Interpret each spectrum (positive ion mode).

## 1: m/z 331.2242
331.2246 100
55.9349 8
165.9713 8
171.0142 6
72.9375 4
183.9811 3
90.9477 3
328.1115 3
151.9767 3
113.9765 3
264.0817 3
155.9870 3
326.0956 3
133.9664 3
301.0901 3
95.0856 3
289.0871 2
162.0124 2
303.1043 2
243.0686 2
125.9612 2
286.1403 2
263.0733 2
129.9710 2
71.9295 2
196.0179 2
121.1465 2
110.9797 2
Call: Low-mass fragments fit 95.0856 C7H11+. tR 445 s.

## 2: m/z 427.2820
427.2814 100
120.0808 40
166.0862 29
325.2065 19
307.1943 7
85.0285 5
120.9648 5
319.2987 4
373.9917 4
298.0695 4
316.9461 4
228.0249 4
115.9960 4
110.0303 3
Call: Low-mass fragments fit 120.0808 C8H10N+, 85.0285 C4H5O2+. Commonly read as 120.0808 (phenylalanine immonium), though other structures fit. tR 445 s.

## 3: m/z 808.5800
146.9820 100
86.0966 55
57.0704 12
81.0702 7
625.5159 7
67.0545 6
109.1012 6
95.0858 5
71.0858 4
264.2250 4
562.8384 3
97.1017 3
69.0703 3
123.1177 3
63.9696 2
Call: Ion C44H84NNaO8P+, likely [M+Na]+ of C44H84NO8P; structure open. Class: Glycerophospholipids. tR 446 s.

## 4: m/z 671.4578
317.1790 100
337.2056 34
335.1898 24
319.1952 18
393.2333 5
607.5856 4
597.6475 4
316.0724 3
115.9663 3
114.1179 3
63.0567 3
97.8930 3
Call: Ranked ion formulas (unconfirmed): C37H69O6P2+, score 0.09. tR 446 s.

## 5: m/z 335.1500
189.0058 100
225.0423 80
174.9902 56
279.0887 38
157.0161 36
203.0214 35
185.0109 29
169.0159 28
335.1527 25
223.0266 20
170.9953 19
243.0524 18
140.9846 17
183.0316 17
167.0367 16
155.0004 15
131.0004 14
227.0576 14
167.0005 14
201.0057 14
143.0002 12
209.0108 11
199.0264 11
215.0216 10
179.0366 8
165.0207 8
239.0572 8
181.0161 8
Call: Likely nickel adduct ion: NiC16H27N3O+. tR 447 s.

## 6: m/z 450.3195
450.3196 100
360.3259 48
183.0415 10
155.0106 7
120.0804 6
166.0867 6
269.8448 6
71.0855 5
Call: Tentative composition C24H45NNaO5+. A better scan would help confirm this. tR 447 s.

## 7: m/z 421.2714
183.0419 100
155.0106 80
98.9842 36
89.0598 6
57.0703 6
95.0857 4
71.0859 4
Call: Tentative composition C21H42O6P+. tR 448 s.

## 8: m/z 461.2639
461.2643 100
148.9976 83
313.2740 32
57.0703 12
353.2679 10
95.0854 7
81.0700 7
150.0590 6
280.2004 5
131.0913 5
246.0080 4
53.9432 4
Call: Fragment formulas: 313.2740 C19H37O3+, 148.9976 C2H7NaO4P+. [M+Na]+ of C21H43O7P; a weak lead is CCCCCCCCCCCCCCCC(=O)OCC(O)COP(=O)(O)OCC or something close to it. Class: Glycerophospholipids. tR 448 s.
Possible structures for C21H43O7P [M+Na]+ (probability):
CCCCCCCCCCCCCCCC(=O)OCC(O)COP(=O)(O)OCC: 0.53
CCCCCCCCCCCCCCCC(=O)OCC(O)COP(=O)(OC)OC: 0.24
other: 0.23

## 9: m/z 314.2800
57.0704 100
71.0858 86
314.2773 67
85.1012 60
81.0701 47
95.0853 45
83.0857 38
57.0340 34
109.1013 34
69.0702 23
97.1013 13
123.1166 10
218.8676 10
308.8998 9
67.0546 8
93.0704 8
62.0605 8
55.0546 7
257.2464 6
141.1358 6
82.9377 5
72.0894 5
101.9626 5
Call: Low-mass fragments fit 109.1013 C8H13+, 95.0853 C7H11+, 85.1012 C6H13+, 83.0857 C6H11+, 81.0701 C6H9+, 71.0858 C5H11+, 57.0704 C4H9+, 57.0340 C3H5O+. Ranked ion formulas (unconfirmed): C17H36N3O2+, score 0.41. tR 448 s.

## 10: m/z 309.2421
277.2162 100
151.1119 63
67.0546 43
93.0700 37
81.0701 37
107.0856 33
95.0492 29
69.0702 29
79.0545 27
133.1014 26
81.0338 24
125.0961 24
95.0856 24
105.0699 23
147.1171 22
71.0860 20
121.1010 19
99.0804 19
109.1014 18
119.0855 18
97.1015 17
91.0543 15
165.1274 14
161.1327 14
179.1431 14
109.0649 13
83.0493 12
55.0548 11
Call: Losses from the precursor: CH4O to 277.2162. Likely the lipid FA 18:3;O methyl ester (C19H32O3, [M+H]+). tR 449 s.

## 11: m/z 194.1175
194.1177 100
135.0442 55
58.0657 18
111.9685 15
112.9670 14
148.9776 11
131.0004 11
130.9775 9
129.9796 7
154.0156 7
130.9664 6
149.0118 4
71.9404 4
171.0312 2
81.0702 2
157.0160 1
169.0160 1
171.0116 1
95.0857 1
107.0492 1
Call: Losses from the precursor: C3H9N to 135.0442. Ion C11H16NO2+, likely [M]+ of C11H16NO2; structure open. tR 451 s.

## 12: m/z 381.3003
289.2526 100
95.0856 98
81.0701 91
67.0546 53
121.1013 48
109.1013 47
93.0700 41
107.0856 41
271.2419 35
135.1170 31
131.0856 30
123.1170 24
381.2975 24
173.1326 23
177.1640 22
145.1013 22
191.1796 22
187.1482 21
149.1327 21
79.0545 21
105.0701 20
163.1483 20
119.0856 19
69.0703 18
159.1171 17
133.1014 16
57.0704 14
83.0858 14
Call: Ion C23H41O4+, likely [M+H]+ of C23H40O4; structure open. Class: Glycerolipids. tR 451 s.

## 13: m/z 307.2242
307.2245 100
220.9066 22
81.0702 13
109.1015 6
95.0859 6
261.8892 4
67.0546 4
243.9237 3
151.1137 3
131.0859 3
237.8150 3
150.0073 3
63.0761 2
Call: The ion is C17H32NaO3+. Another ion of the same compound would help confirm this. tR 452 s.

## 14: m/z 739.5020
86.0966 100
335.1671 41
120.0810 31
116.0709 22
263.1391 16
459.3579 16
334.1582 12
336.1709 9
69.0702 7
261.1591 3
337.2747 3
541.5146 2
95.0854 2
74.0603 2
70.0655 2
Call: Ion C42H67N4O7+, likely [M+H]+ of C42H66N4O7; structure open. tR 455 s.
Possible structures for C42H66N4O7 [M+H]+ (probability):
CCCCCC=CCC=CCCCCCCCC(=O)NC(C(=O)NC(C(=O)NC(Cc1ccccc1)C(=O)N1CCCC1C(=O)O)C(C)CC)C(C)O (in silico): 0.18
other: 0.82

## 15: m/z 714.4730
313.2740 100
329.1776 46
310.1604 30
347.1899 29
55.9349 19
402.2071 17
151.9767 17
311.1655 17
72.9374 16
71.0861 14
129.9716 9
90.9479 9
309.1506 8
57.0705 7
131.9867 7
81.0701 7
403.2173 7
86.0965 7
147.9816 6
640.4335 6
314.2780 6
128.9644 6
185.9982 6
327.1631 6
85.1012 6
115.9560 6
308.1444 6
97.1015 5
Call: Low-mass fragments fit 86.0965 C5H12N+, 85.1012 C6H13+, 81.0701 C6H9+, 71.0861 C5H11+, 57.0705 C4H9+. tR 456 s.

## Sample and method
Organism: Mus musculus
Instrument: Q Exactive
Extract: methanol-water (1:1)
Method: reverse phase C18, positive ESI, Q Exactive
Dataset: ABX 3D Mouse Plates 1-16
Repository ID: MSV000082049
